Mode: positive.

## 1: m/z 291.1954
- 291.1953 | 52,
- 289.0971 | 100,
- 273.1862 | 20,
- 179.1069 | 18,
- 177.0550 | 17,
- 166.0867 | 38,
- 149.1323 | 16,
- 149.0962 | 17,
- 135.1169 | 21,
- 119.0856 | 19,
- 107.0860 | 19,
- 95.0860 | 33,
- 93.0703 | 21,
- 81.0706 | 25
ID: Ion formula C18H27O3+; adduct and structure open. Retention time: 4.5 min.
Assigned peaks: 81.0706 C6H9+; 93.0703 C7H9+; 95.0860 C7H11+; 107.0860 C8H11+; 119.0856 C9H11+; 135.1169 C10H15+; 149.0962 C10H13O+; 149.1323 C11H17+; 177.0550 C10H9O3+; 179.1069 C11H15O2+; 273.1862 C18H25O2+; 291.1953 precursor

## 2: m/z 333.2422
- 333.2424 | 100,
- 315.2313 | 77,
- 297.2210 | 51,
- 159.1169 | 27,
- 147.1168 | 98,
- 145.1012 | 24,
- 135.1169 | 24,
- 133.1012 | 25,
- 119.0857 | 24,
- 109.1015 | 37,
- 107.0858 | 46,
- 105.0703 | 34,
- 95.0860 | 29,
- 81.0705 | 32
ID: C21H33O3+; most likely C21H32O3 as [M+H]+. No structure assigned. Likely class: Steroids and steroid derivatives. Retention time: 4.5 min.
Structure candidates for C21H32O3 [M+H]+, most likely first: Alfaxalone, CC(=O)C1CCC2C3CCC4CC(O)CCC4(C)C3C(=O)CC12C (30%); CC(=O)C1=CCC2C3CCC4CC(O)C(O)CC4(C)C3CCC12C (13%); 21-Hydroxypregnenolone, CC12CCC(O)CC1=CCC1C2CCC2(C)C(C(=O)CO)CCC12 (12%); CC(=O)C1CCC2C3CC(O)=C4CC(O)CCC4(C)C3CCC12C (8%); not listed (37%)
Assigned peaks: 81.0705 C6H9+; 95.0860 C7H11+; 105.0703 C8H9+; 107.0858 C8H11+; 109.1015 C8H13+; 119.0857 C9H11+; 133.1012 C10H13+; 135.1169 C10H15+; 145.1012 C11H13+; 147.1168 C11H15+; 159.1169 C12H15+; 297.2210 C21H29O+; 333.2424 precursor

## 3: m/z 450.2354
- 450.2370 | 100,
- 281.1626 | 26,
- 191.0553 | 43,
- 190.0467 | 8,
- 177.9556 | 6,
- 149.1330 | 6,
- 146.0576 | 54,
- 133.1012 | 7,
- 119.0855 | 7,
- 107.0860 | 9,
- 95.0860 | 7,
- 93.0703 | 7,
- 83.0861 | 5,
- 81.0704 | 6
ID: Low-mass fragments fit 149.1330 C11H17+, 133.1012 C10H13+, 119.0855 C9H11+, 107.0860 C8H11+, 95.0860 C7H11+, 93.0703 C7H9+, 83.0861 C6H11+, 81.0704 C6H9+. Retention time: 4.6 min.

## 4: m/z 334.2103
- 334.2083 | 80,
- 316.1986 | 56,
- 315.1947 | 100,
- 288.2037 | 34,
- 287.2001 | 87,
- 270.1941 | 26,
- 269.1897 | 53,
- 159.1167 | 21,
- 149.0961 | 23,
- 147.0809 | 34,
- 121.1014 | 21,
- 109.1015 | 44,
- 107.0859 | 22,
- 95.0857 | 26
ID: Ion formula probably C20H29O4+. The selected precursor is its M+1 isotope peak. Retention time: 4.6 min.

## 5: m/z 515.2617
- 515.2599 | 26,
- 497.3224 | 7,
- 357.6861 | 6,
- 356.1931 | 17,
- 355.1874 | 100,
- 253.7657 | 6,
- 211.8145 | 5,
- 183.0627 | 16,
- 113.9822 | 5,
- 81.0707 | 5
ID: Ion formula probably C27H40NaO8+. Retention time: 4.7 min.

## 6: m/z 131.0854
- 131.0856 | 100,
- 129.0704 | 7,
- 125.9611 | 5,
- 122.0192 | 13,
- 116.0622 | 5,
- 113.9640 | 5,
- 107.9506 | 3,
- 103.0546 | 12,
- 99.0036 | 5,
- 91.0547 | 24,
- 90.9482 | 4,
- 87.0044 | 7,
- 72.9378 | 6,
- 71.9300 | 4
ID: Precursor loses C2H4 to 103.0546. Low-mass fragments fit 129.0704 C10H9+, 103.0546 C8H7+, 91.0547 C7H7+. Retention time: 4.7 min.

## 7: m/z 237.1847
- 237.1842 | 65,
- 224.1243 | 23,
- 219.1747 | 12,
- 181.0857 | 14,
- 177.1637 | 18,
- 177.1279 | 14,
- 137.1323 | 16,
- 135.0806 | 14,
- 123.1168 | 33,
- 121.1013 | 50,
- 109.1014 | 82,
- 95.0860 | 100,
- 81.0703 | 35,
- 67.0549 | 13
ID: C15H25O2+; most likely C15H24O2 as [M+H]+. No structure assigned. Retention time: 4.7 min.
Structure candidates for C15H24O2 [M+H]+, most likely first: farnesoic acid, CC(C)=CCCC(C)=CCCC(C)=CC(=O)O (9%); Sanghuanglin, C=C1CCCC(C)(C)C1CCC(C)=CC(=O)O (5%); not listed (86%)
Assigned peaks: 67.0549 C5H7+; 81.0703 C6H9+; 95.0860 C7H11+; 109.1014 C8H13+; 121.1013 C9H13+; 123.1168 C9H15+; 135.0806 C9H11O+; 137.1323 C10H17+; 177.1279 C12H17O+; 177.1637 C13H21+; 219.1747 C15H23O+; 237.1842 precursor

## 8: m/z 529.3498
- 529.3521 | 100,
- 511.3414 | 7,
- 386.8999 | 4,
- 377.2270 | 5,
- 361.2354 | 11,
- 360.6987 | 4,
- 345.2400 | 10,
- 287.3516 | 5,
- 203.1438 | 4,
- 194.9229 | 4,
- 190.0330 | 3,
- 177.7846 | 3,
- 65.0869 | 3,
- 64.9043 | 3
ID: Ion formula probably C30H50NaO6+. Retention time: 4.8 min.

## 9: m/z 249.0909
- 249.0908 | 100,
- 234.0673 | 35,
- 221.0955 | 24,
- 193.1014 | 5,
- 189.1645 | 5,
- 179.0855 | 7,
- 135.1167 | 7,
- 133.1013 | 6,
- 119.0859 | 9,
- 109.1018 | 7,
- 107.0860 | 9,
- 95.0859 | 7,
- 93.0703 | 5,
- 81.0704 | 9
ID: Ion formula C17H13O2+; adduct and structure open. Retention time: 4.8 min.

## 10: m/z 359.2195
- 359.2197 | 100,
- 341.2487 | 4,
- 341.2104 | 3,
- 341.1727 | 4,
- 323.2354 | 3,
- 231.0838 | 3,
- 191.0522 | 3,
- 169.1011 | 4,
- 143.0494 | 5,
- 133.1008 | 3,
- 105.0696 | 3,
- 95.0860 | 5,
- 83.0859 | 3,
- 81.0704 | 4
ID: C20H32NaO4+; most likely C20H32O4 as [M+Na]+. No structure assigned. Retention time: 4.9 min.
Structure candidates for C20H32O4 [M+Na]+, most likely first: PGB1, CCCCCC(O)C=CC1=C(CCCCCCC(=O)O)C(=O)CC1 (17%); not listed (83%)
Assigned peaks: 81.0704 C6H9+; 83.0859 C6H11+; 95.0860 C7H11+; 105.0696 C8H9+; 133.1008 C10H13+; 143.0494 C10H7O+; 169.1011 C13H13+; 359.2197 precursor

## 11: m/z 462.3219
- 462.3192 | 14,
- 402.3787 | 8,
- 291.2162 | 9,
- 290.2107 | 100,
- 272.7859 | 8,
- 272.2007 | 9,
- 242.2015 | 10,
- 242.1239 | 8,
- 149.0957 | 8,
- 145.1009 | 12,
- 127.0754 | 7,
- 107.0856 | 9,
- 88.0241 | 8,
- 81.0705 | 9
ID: Ion formula probably C27H44NO5+. Retention time: 5.0 min.

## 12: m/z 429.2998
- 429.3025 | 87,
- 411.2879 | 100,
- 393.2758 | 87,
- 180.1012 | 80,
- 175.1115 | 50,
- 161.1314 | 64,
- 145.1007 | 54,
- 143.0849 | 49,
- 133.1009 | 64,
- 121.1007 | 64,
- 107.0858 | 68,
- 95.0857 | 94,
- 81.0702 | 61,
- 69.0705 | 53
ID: Ion formula C27H41O4+; adduct and structure open. Retention time: 5.0 min.
Structure candidates for C27H40O4 [M+H]+, most likely first: CC(=O)OC1CC2C3(C)CCCC(C)(C)C3CCC2(C)C2CC=C(C=O)C(C=O)C12C (15%); not listed (85%)
Assigned peaks: 69.0705 C5H9+; 81.0702 C6H9+; 95.0857 C7H11+; 107.0858 C8H11+; 121.1007 C9H13+; 133.1009 C10H13+; 143.0849 C11H11+; 145.1007 C11H13+; 175.1115 C12H15O+; 429.3025 precursor

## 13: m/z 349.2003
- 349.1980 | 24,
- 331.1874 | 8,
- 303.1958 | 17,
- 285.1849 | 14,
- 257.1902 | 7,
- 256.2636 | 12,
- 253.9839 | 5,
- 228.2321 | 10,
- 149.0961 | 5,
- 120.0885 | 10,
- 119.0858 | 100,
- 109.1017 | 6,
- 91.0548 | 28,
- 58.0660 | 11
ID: C20H29O5+; most likely C20H28O5 as [M+H]+. No structure assigned. A better scan would help confirm this. Retention time: 5.1 min.
Structure candidates for C20H28O5 [M+H]+, most likely first: Gibberellin A53, C=C1CC23CC1(O)CCC2C1(C)CCCC(C)(C(=O)O)C1C3C(=O)O (22%); not listed (78%)
Assigned peaks: 91.0548 C7H7+; 109.1017 C8H13+; 119.0858 C9H11+; 149.0961 C10H13O+; 257.1902 C18H25O+; 285.1849 C19H25O2+; 303.1958 C19H27O3+; 349.1980 precursor

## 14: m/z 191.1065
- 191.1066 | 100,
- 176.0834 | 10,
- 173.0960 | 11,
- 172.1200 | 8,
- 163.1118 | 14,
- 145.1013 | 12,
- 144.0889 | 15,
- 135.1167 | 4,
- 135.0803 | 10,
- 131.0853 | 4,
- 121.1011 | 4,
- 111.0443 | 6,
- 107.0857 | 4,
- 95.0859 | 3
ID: Ion formula C12H15O2+; adduct and structure open. Retention time: 5.2 min.
Assigned peaks: 95.0859 C7H11+; 107.0857 C8H11+; 111.0443 C6H7O2+; 121.1011 C9H13+; 131.0853 C10H11+; 135.0803 C9H11O+; 135.1167 C10H15+; 145.1013 C11H13+; 163.1118 C11H15O+; 173.0960 C12H13O+; 176.0834 C11H12O2+•; 191.1066 precursor

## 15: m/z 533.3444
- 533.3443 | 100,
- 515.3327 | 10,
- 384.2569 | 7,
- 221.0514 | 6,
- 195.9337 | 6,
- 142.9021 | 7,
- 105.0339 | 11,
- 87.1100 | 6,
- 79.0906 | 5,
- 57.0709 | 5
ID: Ion formula probably C29H50NaO7+. A better scan would help confirm this. Retention time: 5.3 min.

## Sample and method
Species: Rattus norvegicus
Acquired on: Q Exactive
Study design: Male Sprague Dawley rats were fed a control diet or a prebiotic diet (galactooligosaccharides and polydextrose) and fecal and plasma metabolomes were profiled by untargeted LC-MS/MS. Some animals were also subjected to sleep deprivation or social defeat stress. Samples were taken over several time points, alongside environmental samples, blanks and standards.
Strain: Sprague Dawley
Method: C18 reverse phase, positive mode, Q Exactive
Treatment: prebiotic diet (GOS and polydextrose)
Time: time point 2
Extract: methanol-water methanol-water (1:1)
Material: feces
Latitude and longitude as deposited: 42.06 N, 87.67 W
Dataset: ONR Primary - Stool and Plasma
Tags: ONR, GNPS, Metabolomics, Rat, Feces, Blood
